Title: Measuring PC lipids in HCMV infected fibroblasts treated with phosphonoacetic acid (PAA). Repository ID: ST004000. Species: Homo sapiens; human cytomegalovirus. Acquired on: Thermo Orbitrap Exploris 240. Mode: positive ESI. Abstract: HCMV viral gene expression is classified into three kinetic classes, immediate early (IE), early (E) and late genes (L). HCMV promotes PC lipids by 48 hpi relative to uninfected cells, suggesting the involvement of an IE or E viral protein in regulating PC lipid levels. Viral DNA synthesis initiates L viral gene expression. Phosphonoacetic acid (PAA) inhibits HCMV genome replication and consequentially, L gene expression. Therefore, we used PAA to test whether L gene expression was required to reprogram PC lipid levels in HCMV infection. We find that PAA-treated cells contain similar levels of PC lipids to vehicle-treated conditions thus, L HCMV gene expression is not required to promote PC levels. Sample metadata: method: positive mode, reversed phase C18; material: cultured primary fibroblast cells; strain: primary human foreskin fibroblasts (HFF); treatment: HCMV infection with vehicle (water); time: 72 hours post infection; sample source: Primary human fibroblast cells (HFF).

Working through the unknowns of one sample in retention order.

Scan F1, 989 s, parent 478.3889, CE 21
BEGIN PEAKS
peak(88.1121, 100) = C5H14N+
peak(478.3893, 8) = C29H52NO4+ precursor
peak(71.0856, 7) = C5H11+
END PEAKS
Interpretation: Tentative composition C29H52NO4+. Likely class: Steroids and steroid derivatives. (p = 0.73)

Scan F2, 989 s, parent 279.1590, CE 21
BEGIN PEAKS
peak(149.0233, 100) = C8H5O3+
peak(167.0339, 40) = C8H7O4+
peak(71.0855, 8) = C5H11+
peak(57.0699, 6) = C4H9+
peak(279.1592, 6) = C16H23O4+ precursor
END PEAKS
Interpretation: [M+H]+ of C16H22O4; best candidate, uncertain: MEHP, CCCCC(CC)COC(=O)c1ccccc1C(=O)O. Likely class: Benzene and substituted derivatives. (p = 0.67).
Structure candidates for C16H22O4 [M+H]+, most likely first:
0.67 MEHP, CCCCC(CC)COC(=O)c1ccccc1C(=O)O
0.04 Octyl hydrogen phthalate, CCCCCCCCOC(=O)c1ccccc1C(=O)O
0.29 other

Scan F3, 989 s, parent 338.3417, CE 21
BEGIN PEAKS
peak(338.3417, 100) = C22H44NO+ precursor
peak(256.2636, 8) = C16H34NO+
peak(321.3150, 1) = C22H41O+
peak(303.3038, 1) = C22H39+
peak(97.1010, 1) = C7H13+
peak(83.0856, 1) = C6H11+
peak(57.0699, 1) = C4H9+
END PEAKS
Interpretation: Likely formula C22H43NO ([M+H]+, ion C22H44NO+). (p = 0.75).
Structure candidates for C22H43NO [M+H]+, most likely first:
0.11 N-cyclohexylhexadecanamide, CCCCCCCCCCCCCCCC(=O)NC1CCCCC1
0.89 other

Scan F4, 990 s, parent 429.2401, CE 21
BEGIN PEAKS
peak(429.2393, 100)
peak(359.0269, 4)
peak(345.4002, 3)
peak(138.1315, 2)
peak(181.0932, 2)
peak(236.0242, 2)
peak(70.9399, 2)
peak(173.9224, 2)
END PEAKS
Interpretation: Likely siloxane background ion. A better scan would help confirm this. (p = 0.93)

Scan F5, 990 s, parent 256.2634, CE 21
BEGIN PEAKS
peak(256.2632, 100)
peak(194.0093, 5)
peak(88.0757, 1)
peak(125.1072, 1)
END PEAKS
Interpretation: The ion is C16H34NO+. May be an in-source fragment.

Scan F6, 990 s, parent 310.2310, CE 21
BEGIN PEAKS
peak(310.2311, 100) = C17H32N3S+ precursor
peak(207.1855, 47) = C13H23N2+
peak(125.1073, 24) = C7H13N2+
END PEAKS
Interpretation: Tentative composition C17H32N3S+. (p = 0.52).
Structure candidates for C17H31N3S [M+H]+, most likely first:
0.15 N,N'-dicyclohexylthiomorpholine-4-carboximidamide, C1CCC(N=C(NC2CCCCC2)N2CCSCC2)CC1
0.85 other

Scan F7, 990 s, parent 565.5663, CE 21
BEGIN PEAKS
peak(565.5667, 100) = C36H73N2O2+ precursor
peak(282.2790, 31) = C18H36NO+
peak(310.3105, 28) = C20H40NO+
peak(327.3365, 22) = C20H43N2O+
peak(299.3060, 20) = C18H39N2O+
peak(309.3259, 16) = C20H41N2+
peak(281.2941, 15) = C18H37N2+
peak(291.0969, 3)
peak(102.1274, 2) = C6H16N+
peak(295.2714, 2)
END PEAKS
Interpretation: [M+H]+ of C36H72N2O2; probably N-[2-(hexadecanoylamino)ethyl]octadecanamide, CCCCCCCCCCCCCCCCCC(=O)NCCNC(=O)CCCCCCCCCCCCCCC or a near isomer. Likely class: Fatty Acyls. (p = 0.73).
Structure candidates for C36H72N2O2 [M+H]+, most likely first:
0.73 N-[2-(hexadecanoylamino)ethyl]octadecanamide, CCCCCCCCCCCCCCCCCC(=O)NCCNC(=O)CCCCCCCCCCCCCCC
0.27 other

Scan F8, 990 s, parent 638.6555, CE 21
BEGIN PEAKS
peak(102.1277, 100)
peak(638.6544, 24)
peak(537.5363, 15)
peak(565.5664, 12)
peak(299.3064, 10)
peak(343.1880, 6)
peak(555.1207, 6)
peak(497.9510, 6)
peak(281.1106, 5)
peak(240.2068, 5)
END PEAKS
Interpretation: Formula candidates: C40H84N3O2+, score 0.59. Assuming C40H84N3O2+: fragment formulas: 565.5664 C36H73N2O2+, 537.5363 C34H69N2O2+, 299.3064 C18H39N2O+, 240.2068 C13H26N3O+, 102.1277 C6H16N+.
